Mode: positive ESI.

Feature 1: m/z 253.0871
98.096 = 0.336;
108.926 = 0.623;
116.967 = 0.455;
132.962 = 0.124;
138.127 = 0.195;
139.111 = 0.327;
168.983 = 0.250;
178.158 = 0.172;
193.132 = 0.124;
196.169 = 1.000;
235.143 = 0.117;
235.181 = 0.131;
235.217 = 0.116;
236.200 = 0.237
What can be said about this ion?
Small ions: 139.111 C9H15O+. No confident formula. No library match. RT 4109 s.

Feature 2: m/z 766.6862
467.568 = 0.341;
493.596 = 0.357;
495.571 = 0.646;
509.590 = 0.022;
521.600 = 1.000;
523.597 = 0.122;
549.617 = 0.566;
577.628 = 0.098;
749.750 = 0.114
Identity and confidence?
Composition C47H92NO6+; not identified further. This scan alone may not settle the call. RT 4120 s.

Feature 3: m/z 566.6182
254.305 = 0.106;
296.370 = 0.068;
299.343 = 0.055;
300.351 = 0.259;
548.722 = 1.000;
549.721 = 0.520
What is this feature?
Composition C38H80NO+; not identified further. This scan alone may not settle the call. RT 4124 s.

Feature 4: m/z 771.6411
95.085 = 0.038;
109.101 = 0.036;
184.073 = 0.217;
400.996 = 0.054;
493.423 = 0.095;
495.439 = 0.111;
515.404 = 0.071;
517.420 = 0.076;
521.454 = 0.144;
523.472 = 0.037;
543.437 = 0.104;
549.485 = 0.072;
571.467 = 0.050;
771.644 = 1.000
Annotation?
Small ions: 109.101 C8H13+, 95.085 C7H11+. No confident formula. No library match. RT 4128 s.

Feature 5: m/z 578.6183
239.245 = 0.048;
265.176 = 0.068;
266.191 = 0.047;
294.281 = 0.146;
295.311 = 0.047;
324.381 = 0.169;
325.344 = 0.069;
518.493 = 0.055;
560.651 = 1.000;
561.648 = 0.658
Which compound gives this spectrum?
Composition C39H80NO+; not identified further. This scan alone may not settle the call. RT 4130 s.

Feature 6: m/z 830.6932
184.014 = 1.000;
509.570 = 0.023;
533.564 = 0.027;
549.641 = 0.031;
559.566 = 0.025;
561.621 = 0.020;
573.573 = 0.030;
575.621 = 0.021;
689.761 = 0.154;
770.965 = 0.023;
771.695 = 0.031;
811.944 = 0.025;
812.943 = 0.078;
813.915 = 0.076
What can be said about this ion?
Ion formula probably C48H97NO7P+. This scan alone may not settle the call. RT 4136 s.

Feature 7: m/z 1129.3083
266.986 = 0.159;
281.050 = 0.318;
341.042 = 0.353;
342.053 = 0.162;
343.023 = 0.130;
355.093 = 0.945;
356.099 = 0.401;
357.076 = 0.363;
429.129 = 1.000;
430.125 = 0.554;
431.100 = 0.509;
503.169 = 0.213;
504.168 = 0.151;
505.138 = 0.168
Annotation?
Likely siloxane background ion. This scan alone may not settle the call. RT 4136 s.

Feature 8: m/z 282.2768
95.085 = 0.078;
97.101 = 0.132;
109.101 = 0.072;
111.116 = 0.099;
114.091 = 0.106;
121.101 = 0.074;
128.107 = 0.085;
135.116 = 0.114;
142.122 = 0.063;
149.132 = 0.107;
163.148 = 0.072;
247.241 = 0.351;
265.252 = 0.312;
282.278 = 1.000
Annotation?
Tentatively the lipid FA 18:1 amide (C18H35NO, [M+H]+). RT 4143 s.
Peak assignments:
- 95.085 C7H11+
- 97.101 C7H13+
- 109.101 C8H13+
- 111.116 C8H15+
- 114.091 C6H12NO+
- 121.101 C9H13+
- 128.107 C7H14NO+
- 135.116 C10H15+
- 142.122 C8H16NO+
- 149.132 C11H17+
- 247.241 C18H31+ (loss of H2O + NH3)
- 265.252 C18H33O+ (loss of NH3)
- 282.278 C18H36NO+ precursor

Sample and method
Source: Homo sapiens
Mass spectrometer: LTQ Orbitrap Velos
Material: Calu-3 2B4 cells
Time: 0 hours
Treatment: MERS-CoV delta35 mutant infection
Method: lipidomics, positive mode
Data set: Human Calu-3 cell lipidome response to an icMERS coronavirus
